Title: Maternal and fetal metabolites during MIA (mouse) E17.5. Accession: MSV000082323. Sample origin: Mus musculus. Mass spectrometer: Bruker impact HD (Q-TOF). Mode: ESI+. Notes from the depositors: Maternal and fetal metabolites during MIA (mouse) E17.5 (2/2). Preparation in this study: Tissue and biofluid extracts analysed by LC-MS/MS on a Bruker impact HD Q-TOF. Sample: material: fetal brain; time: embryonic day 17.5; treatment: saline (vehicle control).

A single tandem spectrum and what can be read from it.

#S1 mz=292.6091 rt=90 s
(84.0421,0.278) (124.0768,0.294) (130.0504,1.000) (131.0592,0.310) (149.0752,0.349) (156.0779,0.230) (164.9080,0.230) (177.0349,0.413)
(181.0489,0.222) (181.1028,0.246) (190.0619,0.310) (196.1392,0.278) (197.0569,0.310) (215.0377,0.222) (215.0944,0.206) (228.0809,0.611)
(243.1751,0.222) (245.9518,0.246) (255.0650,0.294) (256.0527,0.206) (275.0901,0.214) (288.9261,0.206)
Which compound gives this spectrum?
No formula scored well. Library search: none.
